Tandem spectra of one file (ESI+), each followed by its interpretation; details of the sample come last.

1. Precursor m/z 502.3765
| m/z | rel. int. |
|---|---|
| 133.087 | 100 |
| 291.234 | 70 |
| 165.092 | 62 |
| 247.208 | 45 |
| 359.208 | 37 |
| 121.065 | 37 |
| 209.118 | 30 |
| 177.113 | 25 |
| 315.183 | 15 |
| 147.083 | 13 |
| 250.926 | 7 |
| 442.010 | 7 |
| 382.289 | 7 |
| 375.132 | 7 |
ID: Tentatively CCCCCCCCCc1ccc(OCCOCCOCCOCCOCCOCCO)cc1 or a related isomer (C27H48O7, [M+NH4]+). RT = 712 s.
Possible structures for C27H48O7 [M+NH4]+ (probability): 37% CCCCCCCCCc1ccc(OCCOCCOCCOCCOCCOCCO)cc1; 29% CCCCCCC(C)(C)c1ccc(OCCOCCOCCOCCOCCOCCO)cc1; 4% CCC(C)CCC(CC)c1ccc(OCCOCCOCCOCCOCCOCCO)cc1; 30% not listed

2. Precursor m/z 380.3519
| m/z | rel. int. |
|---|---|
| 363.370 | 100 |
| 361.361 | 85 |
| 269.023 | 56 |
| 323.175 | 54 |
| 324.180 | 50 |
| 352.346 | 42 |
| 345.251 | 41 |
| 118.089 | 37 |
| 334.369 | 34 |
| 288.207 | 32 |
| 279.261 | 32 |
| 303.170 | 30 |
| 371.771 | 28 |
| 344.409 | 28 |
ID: The ion is C22H47NNaO2+. Another ion of the same compound would help confirm this. Some main peaks are unassigned, so the spectrum may be mixed. RT = 715 s

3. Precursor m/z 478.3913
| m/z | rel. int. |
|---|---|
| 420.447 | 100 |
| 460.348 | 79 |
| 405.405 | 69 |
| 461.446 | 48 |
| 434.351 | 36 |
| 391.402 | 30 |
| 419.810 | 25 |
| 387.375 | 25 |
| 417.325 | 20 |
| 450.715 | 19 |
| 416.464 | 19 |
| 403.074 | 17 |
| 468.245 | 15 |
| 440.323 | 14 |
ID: Best ion formula, uncertain: C29H52NO4+. This scan alone may not settle the call. Some main peaks are unassigned, so the spectrum may be mixed. RT = 717 s

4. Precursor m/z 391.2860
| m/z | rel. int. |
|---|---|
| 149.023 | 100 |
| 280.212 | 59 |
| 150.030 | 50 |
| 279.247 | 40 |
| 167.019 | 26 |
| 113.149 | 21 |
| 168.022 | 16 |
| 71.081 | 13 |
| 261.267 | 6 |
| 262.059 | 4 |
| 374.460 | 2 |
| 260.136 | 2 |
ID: C24H39O4+; most likely C24H38O4 as [M+H]+. No structure assigned. RT = 717 s

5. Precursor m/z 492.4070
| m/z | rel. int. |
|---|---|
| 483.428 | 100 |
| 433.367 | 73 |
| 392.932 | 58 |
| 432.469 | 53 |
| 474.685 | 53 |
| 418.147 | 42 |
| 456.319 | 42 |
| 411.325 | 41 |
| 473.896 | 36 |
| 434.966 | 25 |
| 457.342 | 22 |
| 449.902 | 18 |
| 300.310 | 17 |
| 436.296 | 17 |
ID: Best ion formula, uncertain: C30H54NO4+. This scan alone may not settle the call. Some main peaks are unassigned, so the spectrum may be mixed. RT = 718 s

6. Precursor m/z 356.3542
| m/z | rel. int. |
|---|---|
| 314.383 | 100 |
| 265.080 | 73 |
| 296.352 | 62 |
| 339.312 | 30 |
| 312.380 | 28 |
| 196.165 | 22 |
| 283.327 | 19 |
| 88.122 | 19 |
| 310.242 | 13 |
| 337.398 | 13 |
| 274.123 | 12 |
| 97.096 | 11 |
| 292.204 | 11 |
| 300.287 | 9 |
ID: Best ion formula, uncertain: C22H46NO2+. Some main peaks are unassigned, so the spectrum may be mixed. RT = 719 s

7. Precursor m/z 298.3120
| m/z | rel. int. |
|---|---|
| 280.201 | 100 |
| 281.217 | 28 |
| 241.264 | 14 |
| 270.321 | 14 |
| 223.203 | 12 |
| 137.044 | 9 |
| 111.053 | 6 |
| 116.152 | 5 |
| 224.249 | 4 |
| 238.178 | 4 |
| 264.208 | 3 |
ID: Best ion formula, uncertain: C19H40NO+. Some main peaks are unassigned, so the spectrum may be mixed. RT = 719 s

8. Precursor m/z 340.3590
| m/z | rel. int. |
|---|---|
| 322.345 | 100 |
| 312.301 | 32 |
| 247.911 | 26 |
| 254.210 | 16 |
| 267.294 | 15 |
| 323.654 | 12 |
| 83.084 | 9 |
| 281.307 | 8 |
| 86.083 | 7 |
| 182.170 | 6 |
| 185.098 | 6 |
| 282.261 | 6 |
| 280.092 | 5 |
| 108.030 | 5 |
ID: Best ion formula, uncertain: C22H46NO+. This scan alone may not settle the call. RT = 723 s

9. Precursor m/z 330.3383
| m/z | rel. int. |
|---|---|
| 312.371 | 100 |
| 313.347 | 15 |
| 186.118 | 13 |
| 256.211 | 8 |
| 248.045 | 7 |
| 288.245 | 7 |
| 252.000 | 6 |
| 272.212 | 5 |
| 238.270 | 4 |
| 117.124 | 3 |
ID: Best ion formula, uncertain: C20H44NO2+. Some main peaks are unassigned, so the spectrum may be mixed. RT = 724 s

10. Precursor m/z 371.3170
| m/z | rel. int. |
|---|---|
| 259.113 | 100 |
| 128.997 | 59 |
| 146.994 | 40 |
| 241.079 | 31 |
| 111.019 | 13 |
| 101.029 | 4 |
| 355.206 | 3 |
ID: Best ion formula, uncertain: C22H43O4+. Some main peaks are unassigned, so the spectrum may be mixed. RT = 730 s

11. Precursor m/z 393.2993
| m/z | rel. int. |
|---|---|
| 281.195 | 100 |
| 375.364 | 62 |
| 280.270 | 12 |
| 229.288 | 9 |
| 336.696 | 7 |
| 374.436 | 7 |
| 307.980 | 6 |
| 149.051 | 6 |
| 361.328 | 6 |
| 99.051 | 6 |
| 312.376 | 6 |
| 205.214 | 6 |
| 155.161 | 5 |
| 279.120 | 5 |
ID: The ion is C22H42NaO4+. Another ion of the same compound would help confirm this. Some main peaks are unassigned, so the spectrum may be mixed. RT = 730 s

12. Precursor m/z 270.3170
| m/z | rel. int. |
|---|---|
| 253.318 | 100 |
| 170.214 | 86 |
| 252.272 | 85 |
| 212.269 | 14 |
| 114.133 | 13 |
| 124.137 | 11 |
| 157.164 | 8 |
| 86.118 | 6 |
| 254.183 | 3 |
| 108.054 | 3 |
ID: Best ion formula, uncertain: C18H40N+. Some main peaks are unassigned, so the spectrum may be mixed. RT = 732 s

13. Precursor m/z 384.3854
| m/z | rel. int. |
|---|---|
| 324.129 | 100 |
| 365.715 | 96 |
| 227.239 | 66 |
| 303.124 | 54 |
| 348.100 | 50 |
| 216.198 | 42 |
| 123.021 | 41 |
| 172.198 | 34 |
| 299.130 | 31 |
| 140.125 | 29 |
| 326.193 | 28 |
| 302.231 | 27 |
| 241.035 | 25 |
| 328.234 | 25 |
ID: Best ion formula, uncertain: C24H50NO2+. Some main peaks are unassigned, so the spectrum may be mixed. RT = 733 s

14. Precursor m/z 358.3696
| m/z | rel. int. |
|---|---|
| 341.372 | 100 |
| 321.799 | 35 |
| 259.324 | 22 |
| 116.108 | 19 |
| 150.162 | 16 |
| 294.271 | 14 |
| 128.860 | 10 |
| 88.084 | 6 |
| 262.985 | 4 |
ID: C22H48NO2+; most likely C22H47NO2 as [M+H]+. No structure assigned. Some main peaks are unassigned, so the spectrum may be mixed. RT = 736 s

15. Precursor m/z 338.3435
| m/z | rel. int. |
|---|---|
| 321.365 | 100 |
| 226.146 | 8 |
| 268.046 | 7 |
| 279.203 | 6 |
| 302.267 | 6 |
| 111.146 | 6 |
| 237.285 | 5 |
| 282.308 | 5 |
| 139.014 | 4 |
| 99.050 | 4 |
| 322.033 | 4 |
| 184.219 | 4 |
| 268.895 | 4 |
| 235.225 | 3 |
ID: The ion is C22H44NO+. This scan alone may not settle the call. Some main peaks are unassigned, so the spectrum may be mixed. RT = 738 s

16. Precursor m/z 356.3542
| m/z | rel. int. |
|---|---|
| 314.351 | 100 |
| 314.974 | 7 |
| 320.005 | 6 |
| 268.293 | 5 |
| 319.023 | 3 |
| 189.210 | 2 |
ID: Best ion formula, uncertain: C22H46NO2+. Some main peaks are unassigned, so the spectrum may be mixed. RT = 739 s

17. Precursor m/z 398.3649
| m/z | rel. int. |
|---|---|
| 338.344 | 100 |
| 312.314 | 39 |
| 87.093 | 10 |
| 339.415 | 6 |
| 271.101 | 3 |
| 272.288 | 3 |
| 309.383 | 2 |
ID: The ion is C24H48NO3+. This scan alone may not settle the call. RT = 739 s

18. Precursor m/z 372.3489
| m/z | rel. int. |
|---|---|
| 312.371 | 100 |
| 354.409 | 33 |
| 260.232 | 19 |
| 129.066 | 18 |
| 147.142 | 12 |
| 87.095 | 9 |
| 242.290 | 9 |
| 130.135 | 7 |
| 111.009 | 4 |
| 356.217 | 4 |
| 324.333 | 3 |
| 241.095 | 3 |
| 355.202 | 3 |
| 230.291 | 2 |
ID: Best ion formula, uncertain: C22H46NO3+. Some main peaks are unassigned, so the spectrum may be mixed. RT = 740 s

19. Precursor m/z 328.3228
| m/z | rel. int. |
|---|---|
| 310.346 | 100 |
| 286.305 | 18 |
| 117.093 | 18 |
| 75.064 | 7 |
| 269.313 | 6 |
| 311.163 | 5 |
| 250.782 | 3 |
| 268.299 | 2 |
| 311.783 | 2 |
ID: Best ion formula, uncertain: C20H42NO2+. Some main peaks are unassigned, so the spectrum may be mixed. RT = 740 s

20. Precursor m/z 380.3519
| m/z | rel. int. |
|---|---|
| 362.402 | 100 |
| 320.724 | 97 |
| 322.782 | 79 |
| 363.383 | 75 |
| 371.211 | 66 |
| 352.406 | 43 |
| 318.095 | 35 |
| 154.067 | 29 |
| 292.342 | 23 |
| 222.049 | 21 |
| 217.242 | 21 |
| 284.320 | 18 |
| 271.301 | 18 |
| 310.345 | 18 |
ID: Best ion formula, uncertain: C22H47NNaO2+. Another ion of the same compound would help confirm this. Some main peaks are unassigned, so the spectrum may be mixed. RT = 745 s

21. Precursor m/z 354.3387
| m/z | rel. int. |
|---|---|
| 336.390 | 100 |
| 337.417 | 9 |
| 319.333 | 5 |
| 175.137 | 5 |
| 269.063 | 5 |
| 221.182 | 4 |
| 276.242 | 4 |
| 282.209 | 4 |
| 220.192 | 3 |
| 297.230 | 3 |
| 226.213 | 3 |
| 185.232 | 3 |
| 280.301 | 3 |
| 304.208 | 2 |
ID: Best ion formula, uncertain: C22H44NO2+. This scan alone may not settle the call. Some main peaks are unassigned, so the spectrum may be mixed. RT = 746 s

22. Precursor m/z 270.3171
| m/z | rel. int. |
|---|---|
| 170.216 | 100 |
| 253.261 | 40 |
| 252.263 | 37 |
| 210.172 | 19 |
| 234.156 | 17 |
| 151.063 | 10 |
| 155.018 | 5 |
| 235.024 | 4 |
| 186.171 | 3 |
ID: Best ion formula, uncertain: C18H40N+. Some main peaks are unassigned, so the spectrum may be mixed. RT = 753 s

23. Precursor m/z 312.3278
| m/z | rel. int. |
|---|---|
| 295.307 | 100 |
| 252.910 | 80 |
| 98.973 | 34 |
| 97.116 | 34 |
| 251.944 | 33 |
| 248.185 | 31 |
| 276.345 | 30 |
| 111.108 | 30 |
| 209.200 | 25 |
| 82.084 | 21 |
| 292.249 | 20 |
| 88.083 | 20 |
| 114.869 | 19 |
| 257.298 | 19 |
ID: Best ion formula, uncertain: C20H42NO+. This scan alone may not settle the call. Some main peaks are unassigned, so the spectrum may be mixed. RT = 755 s

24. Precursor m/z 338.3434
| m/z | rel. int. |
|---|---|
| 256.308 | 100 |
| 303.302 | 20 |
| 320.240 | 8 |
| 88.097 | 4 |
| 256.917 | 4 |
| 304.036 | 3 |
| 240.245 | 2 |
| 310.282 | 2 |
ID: Best ion formula, uncertain: C22H44NO+. This scan alone may not settle the call. Some main peaks are unassigned, so the spectrum may be mixed. RT = 758 s

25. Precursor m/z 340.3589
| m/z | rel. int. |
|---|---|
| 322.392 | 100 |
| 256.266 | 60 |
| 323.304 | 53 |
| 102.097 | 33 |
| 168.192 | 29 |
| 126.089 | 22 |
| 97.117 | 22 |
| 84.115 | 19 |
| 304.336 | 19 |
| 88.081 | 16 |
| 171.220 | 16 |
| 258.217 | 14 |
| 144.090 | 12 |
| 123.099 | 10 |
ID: Best ion formula, uncertain: C22H46NO+. Some main peaks are unassigned, so the spectrum may be mixed. RT = 758 s

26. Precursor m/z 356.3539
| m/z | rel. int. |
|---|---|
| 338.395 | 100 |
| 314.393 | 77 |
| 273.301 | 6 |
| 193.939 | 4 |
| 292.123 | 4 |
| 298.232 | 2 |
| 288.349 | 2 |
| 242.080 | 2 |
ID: The ion is C22H46NO2+. This scan alone may not settle the call. Some main peaks are unassigned, so the spectrum may be mixed. RT = 759 s

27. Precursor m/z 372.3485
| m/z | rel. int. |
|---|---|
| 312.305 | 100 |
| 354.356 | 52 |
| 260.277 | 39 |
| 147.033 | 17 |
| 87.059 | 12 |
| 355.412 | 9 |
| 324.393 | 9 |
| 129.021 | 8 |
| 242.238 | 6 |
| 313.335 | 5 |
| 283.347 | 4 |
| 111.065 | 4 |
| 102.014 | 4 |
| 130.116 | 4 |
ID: Best ion formula, uncertain: C22H46NO3+. RT = 761 s

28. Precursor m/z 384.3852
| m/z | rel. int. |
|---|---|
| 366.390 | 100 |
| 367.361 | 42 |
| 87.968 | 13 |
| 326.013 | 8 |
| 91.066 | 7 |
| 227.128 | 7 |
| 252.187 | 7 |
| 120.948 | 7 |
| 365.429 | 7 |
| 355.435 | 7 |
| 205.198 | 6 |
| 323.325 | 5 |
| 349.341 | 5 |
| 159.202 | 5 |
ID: The ion is C24H50NO2+. Some main peaks are unassigned, so the spectrum may be mixed. RT = 762 s

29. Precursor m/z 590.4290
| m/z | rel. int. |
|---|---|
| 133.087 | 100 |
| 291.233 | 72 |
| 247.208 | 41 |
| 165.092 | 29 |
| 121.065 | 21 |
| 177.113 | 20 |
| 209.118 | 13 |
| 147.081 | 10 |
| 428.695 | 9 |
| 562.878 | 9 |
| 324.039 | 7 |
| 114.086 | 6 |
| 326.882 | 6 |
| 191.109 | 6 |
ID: Tentatively CCCCCCCCCc1ccc(OCCOCCOCCOCCOCCOCCOCCOCCO)cc1 or a related isomer (C31H56O9, [M+NH4]+). RT = 763 s.
Possible structures for C31H56O9 [M+NH4]+ (probability): 33% CCCCCCCCCc1ccc(OCCOCCOCCOCCOCCOCCOCCOCCO)cc1; 4% CCC(C)CCC(CC)c1ccc(OCCOCCOCCOCCOCCOCCOCCOCCO)cc1; 4% CCCCCCC(C)(C)c1ccc(OCCOCCOCCOCCOCCOCCOCCOCCO)cc1; 3% CCCCC(CCCC)c1ccc(OCCOCCOCCOCCOCCOCCOCCOCCO)cc1; 56% not listed

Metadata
Species: Homo sapiens
MS platform: LTQ Orbitrap Velos
Preparation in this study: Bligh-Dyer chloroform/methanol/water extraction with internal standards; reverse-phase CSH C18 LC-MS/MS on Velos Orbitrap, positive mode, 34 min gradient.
Time: 48 h
Material: cells
Treatment: viral protein NSP6 plasmid
Strain: HEK293T
Project: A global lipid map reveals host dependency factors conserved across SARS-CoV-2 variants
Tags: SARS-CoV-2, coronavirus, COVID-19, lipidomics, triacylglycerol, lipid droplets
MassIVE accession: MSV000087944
